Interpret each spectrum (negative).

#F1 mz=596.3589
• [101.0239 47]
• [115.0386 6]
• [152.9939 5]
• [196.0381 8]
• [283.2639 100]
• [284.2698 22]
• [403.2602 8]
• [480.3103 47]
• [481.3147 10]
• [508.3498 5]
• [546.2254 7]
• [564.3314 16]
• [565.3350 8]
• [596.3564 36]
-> Precursor loses CH4O to 564.3314. Formula candidates: C30H50N3O9- (score 0.10, explains 87%). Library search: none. Eluted at 7.3 min.

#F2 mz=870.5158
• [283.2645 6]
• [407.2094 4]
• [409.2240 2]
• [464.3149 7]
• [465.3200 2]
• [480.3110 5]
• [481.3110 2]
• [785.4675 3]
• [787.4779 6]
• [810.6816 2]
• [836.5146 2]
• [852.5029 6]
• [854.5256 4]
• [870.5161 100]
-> Precursor loses H2O to 852.5029. No formula scored well. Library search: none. Eluted at 7.4 min.

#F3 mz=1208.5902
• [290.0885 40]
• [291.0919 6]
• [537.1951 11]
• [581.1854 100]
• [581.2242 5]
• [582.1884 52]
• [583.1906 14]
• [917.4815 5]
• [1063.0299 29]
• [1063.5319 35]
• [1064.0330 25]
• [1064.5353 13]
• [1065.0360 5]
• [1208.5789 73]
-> Likely multiply charged ion. This ion alone may not settle the call. The spectrum may be mixed. Eluted at 8.3 min.

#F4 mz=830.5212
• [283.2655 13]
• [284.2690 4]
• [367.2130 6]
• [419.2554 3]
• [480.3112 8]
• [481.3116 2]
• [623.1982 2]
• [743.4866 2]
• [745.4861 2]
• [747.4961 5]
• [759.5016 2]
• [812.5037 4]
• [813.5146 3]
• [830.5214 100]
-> Precursor loses H2O to 812.5037. Fragments: 812.5037 C43H75NO11P-, 480.3112 C23H47NO7P-, 367.2130 C20H31O6-, 283.2655 C18H35O2-. Best ion formula, uncertain: C43H77NO12P-. Eluted at 7.9 min.

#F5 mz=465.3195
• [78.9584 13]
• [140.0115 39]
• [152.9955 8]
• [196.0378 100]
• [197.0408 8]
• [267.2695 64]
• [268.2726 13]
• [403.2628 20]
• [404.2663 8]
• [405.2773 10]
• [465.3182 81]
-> A weak lead: LPE O-18:1, C23H48NO6P, [M-H]-. The selected precursor is its M+1 isotope peak. Eluted at 7.7 min.

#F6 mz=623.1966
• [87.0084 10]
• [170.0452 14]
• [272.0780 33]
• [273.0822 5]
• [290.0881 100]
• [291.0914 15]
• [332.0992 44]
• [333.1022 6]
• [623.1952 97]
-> Formula candidates: C24H35N2O17- (score 0.29, explains 97%). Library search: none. Eluted at 8.3 min.

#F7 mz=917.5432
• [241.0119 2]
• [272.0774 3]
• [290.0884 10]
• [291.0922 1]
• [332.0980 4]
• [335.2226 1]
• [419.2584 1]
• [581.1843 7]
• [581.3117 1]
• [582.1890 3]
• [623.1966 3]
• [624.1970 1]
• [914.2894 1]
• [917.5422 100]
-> A weak lead: PI 38:4;O2, C47H83O15P, [M-H]-. The spectrum may be mixed. Eluted at 8.2 min.

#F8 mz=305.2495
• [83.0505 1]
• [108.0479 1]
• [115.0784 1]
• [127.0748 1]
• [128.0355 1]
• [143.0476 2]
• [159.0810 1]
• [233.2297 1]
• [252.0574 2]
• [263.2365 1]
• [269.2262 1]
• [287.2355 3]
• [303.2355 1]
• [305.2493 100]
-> Precursor loses H2O to 287.2355, 2 H2O to 269.2262, C2H2O to 263.2365. Assigned ions: 287.2355 C20H31O-, 233.2297 C17H29-, 159.0810 C11H11O-, 83.0505 C5H7O-. Best ion formula, uncertain: C20H33O2-. Eluted at 6.8 min.

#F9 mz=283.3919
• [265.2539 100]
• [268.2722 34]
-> Likely multiply charged ion. This ion alone may not settle the call. The spectrum may be mixed. Eluted at 7.6 min.

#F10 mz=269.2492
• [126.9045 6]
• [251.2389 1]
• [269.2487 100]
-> Precursor loses H2O to 251.2389. Best ion formula, uncertain: C17H33O2-. This scan alone may not settle the call. Eluted at 7.2 min.

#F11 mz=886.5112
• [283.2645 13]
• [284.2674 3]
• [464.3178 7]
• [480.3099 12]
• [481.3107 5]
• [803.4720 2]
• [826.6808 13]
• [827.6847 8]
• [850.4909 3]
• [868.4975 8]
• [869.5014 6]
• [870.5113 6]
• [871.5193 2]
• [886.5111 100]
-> Precursor loses H2O to 868.4975, 2 H2O to 850.4909. No formula scored well. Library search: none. Eluted at 7.3 min.

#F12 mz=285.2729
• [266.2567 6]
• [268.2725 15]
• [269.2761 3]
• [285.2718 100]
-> The ion is C18H35O2-. The selected precursor is its M+2 isotope peak. The spectrum may be mixed. Eluted at 7.5 min.

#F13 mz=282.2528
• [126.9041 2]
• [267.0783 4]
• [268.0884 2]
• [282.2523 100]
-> The ion is C18H33O2-. The selected precursor is its M+1 isotope peak. The spectrum may be mixed. Eluted at 7.1 min.

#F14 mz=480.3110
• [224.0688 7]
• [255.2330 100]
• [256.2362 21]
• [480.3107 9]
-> Fragment formulas: 255.2330 C16H31O2-, 224.0688 C7H15NO5P-. Likely formula C23H48NO7P ([M-H]-, ion C23H47NO7P-). Class: Glycerophospholipids. Eluted at 6.7 min.
Chance of each structure for C23H48NO7P [M-H]-: CCCCCCCCCCCCCCCC(=O)OCC(O)COP(=O)(O)OCCN(C)C: 0.30; not listed: 0.70

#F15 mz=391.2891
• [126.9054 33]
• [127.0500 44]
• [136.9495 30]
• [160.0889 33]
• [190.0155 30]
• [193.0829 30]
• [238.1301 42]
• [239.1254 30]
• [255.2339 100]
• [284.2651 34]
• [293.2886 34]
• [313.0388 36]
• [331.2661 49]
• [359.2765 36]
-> Precursor loses C2H4O2 to 331.2661. No formula scored well. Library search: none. Eluted at 7.2 min.

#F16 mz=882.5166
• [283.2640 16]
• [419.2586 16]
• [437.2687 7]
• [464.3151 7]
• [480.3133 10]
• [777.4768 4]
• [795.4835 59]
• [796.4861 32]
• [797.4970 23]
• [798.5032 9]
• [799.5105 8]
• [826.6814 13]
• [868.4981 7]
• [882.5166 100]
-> Assigned ions: 799.5105 C43H76O11P-, 797.4970 C43H74O11P-, 283.2640 C18H35O2-. Best ion formula, uncertain: C46H77NO13P-. Eluted at 7.7 min.

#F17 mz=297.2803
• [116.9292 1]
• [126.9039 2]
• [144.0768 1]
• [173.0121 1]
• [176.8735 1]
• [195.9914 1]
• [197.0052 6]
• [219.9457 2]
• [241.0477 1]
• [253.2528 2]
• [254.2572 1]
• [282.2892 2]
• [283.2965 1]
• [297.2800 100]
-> No formula scored well. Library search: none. Eluted at 7.8 min.

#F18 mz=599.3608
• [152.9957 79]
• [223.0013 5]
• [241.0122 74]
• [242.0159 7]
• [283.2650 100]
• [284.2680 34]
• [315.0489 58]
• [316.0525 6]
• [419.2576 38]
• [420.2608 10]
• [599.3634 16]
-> Fragment formulas: 419.2576 C21H40O6P-, 283.2650 C18H35O2-, 152.9957 C3H6O5P-. A weak lead: LPI O-19:0, C28H57O11P, [M-H]-. The spectrum may be mixed. Eluted at 6.9 min.

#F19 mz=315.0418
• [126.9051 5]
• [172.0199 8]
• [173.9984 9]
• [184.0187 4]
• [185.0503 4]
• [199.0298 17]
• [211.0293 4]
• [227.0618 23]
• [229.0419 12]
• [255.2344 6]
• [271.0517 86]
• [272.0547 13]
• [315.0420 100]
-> Precursor loses CO2 to 271.0517, C3H2O3 to 229.0419. Formula candidates: C10H11N4O6S- (score 0.66, explains 79%). If right, neutral C10H12N4O6S, [M-H]-. Assuming C10H11N4O6S-: main product ions: 271.0517 C9H11N4O4S-, 227.0618 C8H11N4O2S-, 185.0503 C6H9N4OS-, 184.0187 C6H6N3O2S-, 173.9984 C4H4N3O3S-. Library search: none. Eluted at 8.2 min.

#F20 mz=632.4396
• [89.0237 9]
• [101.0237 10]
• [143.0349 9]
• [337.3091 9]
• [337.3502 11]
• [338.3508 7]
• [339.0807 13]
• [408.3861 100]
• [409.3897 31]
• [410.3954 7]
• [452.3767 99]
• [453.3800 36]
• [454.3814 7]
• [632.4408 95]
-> Precursor loses C6H12O6 to 452.3767. Formula candidates: C33H62NO10- (score 0.64, explains 94%). Assuming C33H62NO10-: main product ions: 452.3767 C27H50NO4-, 408.3861 C26H50NO2-, 337.3502 C23H45O-, 337.3091 C22H41O2-, 143.0349 C6H7O4-, 101.0237 C4H5O3-. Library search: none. Eluted at 8.0 min.

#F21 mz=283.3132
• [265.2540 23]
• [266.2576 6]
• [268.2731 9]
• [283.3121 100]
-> Likely multiply charged ion. This ion alone may not settle the call. The spectrum may be mixed. Eluted at 7.5 min.

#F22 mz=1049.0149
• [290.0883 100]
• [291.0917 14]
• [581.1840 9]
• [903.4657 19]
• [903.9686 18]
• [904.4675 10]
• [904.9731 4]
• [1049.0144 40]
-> Likely multiply charged ion. This ion alone may not settle the call. The spectrum may be mixed. Eluted at 8.0 min.

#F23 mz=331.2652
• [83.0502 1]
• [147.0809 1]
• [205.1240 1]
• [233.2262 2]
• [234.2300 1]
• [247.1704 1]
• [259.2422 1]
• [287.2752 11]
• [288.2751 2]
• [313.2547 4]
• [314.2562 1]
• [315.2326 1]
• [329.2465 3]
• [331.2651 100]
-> Precursor loses H2O to 313.2547, CO2 to 287.2752. Likely formula C22H36O2 ([M-H]-, ion C22H35O2-). This scan alone may not settle the call. Eluted at 7.0 min.

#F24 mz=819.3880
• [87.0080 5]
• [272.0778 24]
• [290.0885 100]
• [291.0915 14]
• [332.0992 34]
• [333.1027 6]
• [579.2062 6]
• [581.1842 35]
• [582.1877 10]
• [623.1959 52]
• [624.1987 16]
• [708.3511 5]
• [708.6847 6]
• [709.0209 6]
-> Likely multiply charged ion. This ion alone may not settle the call. The spectrum may be mixed. Eluted at 8.3 min.

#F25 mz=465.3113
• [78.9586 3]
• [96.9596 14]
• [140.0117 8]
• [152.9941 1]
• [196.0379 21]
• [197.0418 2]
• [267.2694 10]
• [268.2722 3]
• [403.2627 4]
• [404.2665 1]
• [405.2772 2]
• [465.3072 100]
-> Peaks explained: 267.2694 C18H35O-, 96.9596 HO4S-. Best ion formula, uncertain: C27H45O4S-. Eluted at 7.7 min.

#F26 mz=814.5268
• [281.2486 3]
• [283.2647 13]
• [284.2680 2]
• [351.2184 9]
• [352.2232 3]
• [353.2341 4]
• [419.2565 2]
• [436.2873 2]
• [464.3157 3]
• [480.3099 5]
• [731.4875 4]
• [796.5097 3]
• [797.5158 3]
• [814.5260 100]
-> Precursor loses H2O to 796.5097. Peaks explained: 480.3099 C23H47NO7P-, 351.2184 C20H31O5-, 283.2647 C18H35O2-. Likely formula C43H78NO11P ([M-H]-, ion C43H77NO11P-). Eluted at 8.1 min.
Chance of each structure for C43H78NO11P [M-H]-: CCCCCCCCCCCCCCCCCC(=O)OCC(COP(=O)(O)OCCN)OC(=O)CCCC=CCC1C(O)CC(=O)C1C=CC(O)CCCCC: 0.13; CCCCCCCCCCCCCCCCCC(=O)OC(COC(=O)CCCC=CCC1C(O)CC(=O)C1C=CC(O)CCCCC)COP(=O)(O)OCCN: 0.03; not listed: 0.84

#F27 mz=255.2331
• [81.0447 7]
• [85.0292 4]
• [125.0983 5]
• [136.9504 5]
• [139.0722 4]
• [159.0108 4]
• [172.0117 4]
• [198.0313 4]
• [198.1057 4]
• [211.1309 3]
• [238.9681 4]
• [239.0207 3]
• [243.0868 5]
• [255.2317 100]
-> No formula scored well. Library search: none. Eluted at 7.9 min.

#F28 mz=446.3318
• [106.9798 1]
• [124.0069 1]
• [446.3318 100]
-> Assigned ions: 124.0069 C2H6NO3S-, 106.9798 C2H3O3S-. Best ion formula, uncertain: C24H48NO4S-. Eluted at 7.9 min.
Chance of each structure for C24H49NO4S [M-H]-: N-docosanoyltaurine, CCCCCCCCCCCCCCCCCCCCCC(=O)NCCS(=O)(=O)O: 0.40; not listed: 0.60

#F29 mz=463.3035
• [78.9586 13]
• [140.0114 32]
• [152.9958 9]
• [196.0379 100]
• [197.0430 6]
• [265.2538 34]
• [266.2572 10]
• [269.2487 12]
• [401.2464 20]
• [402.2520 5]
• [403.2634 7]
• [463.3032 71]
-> Likely the lipid LPE O-18:2 (C23H46NO6P, [M-H]-). The selected precursor is its M+1 isotope peak. Eluted at 7.2 min.
